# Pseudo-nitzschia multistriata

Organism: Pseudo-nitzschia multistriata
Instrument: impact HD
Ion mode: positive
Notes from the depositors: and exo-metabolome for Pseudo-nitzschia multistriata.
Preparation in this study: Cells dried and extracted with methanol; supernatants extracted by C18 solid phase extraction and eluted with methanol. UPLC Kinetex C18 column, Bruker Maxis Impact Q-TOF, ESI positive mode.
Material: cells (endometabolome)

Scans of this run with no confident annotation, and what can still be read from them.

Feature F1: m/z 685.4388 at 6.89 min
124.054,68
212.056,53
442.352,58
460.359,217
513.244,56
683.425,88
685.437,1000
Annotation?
Ion formula probably C42H63NaO4P+. This ion alone may not settle the call.

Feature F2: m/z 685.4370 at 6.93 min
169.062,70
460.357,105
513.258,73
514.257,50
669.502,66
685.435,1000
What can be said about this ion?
The ion is C42H63NaO4P+. This ion alone may not settle the call.

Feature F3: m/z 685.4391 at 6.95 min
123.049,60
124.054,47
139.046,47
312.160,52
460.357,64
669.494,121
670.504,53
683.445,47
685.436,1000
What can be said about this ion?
Ion formula probably C42H63NaO4P+. This ion alone may not settle the call.

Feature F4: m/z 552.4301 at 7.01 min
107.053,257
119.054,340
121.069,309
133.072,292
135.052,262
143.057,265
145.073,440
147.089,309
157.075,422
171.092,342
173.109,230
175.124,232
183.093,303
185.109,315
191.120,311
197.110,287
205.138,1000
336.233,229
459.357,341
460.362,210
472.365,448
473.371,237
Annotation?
Low-mass fragments fit 171.092 C11H11N2+.

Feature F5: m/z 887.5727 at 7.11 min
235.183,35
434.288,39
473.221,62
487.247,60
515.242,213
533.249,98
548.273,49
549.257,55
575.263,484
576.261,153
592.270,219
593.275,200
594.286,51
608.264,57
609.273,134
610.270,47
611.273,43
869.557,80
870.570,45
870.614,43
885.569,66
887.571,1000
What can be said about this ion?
Ion formula probably C55H75N4O6+. A better scan would help confirm this. (p = 0.52).
Annotated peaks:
m/z 869.557 C55H73N4O5+ (loss of H2O)
m/z 608.264 C35H36N4O6+•
m/z 594.286 C37H40NO6+
m/z 593.275 C35H37N4O5+
m/z 592.270 C37H38NO6+
m/z 576.261 C36H36N2O5+•
m/z 515.242 C32H35O6+
m/z 487.247 C31H35O5+
m/z 473.221 C32H29N2O2+

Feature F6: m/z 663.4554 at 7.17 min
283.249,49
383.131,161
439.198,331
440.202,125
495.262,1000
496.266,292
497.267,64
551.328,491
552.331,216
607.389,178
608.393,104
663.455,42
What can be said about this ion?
The ion is C42H64O4P+. A better scan would help confirm this.

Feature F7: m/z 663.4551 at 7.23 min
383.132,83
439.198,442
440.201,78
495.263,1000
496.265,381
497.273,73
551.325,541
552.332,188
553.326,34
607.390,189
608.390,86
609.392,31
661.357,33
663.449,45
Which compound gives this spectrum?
The ion is C42H64O4P+. A better scan would help confirm this.

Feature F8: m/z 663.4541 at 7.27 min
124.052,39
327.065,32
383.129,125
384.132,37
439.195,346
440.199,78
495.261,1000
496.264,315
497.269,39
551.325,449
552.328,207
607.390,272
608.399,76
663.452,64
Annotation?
The ion is C42H64O4P+. A better scan would help confirm this.

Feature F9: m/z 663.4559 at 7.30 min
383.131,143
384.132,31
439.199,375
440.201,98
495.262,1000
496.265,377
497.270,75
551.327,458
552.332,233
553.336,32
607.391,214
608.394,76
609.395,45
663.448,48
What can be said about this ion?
The ion is C42H64O4P+. A better scan would help confirm this.

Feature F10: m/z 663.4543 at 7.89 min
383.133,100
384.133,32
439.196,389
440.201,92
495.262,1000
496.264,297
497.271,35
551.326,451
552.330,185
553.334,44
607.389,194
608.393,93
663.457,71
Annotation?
The ion is C42H64O4P+. A better scan would help confirm this.

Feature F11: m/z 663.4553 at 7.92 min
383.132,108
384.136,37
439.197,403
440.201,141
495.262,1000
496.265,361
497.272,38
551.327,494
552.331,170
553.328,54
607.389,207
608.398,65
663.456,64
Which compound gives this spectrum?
The ion is C42H64O4P+. A better scan would help confirm this.

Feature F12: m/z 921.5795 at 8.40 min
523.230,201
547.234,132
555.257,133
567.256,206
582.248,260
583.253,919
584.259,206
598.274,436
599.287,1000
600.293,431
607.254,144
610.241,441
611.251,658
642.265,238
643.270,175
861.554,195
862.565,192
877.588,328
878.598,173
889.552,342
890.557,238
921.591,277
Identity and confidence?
Mass differences fit CH4O to 889.552, CO2 to 877.588.

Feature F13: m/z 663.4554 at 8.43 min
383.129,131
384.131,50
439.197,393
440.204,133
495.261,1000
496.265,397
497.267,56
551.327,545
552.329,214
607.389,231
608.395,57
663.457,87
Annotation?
The ion is C42H64O4P+. A better scan would help confirm this.

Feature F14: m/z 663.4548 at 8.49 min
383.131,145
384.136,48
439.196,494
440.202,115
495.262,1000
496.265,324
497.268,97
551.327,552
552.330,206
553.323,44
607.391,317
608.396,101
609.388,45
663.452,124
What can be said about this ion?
The ion is C42H64O4P+. A better scan would help confirm this.

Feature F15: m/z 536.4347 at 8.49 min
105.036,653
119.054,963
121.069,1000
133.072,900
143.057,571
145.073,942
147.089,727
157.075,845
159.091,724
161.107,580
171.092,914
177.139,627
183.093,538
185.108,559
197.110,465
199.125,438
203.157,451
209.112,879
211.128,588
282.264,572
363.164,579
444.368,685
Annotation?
Low-mass fragments fit 171.092 C11H11N2+, 161.107 C10H13N2+.

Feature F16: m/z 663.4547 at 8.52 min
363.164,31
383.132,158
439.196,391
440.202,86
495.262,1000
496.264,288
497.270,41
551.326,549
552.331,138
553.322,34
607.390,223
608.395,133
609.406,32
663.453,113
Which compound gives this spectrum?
The ion is C42H64O4P+. A better scan would help confirm this.

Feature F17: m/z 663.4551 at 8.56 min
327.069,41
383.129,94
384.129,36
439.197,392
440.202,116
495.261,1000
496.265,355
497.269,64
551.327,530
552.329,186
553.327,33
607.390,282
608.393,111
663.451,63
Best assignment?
The ion is C42H64O4P+. A better scan would help confirm this.

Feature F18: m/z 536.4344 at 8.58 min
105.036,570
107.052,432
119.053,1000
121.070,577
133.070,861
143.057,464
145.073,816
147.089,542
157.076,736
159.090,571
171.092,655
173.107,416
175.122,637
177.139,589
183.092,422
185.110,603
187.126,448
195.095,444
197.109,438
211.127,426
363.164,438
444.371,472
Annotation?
Low-mass fragments fit 173.107 C11H13N2+, 157.076 C10H9N2+.

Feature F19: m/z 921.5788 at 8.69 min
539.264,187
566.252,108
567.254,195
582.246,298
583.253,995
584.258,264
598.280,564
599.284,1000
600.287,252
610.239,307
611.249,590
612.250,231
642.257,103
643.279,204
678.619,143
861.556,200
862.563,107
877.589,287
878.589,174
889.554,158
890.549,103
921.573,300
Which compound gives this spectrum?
Mass differences fit CO2 to 877.589, C2H4O2 to 861.556.

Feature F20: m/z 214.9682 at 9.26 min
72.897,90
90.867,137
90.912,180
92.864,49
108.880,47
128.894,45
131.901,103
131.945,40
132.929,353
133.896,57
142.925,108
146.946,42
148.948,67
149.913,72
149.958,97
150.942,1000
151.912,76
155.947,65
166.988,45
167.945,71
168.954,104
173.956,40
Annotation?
Reads as inorganic or metal-containing ion. (p = 0.80)

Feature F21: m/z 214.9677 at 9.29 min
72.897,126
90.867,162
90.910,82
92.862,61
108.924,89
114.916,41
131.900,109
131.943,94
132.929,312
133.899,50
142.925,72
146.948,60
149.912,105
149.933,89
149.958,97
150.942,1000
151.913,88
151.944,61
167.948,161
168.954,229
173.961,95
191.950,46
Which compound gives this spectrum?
Reads as inorganic or metal-containing ion. (p = 0.80)

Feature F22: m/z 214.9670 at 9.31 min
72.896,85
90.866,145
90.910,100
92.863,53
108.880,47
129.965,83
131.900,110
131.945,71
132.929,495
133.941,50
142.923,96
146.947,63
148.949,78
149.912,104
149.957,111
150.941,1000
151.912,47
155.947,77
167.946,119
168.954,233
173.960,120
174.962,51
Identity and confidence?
Reads as inorganic or metal-containing ion. (p = 0.80)
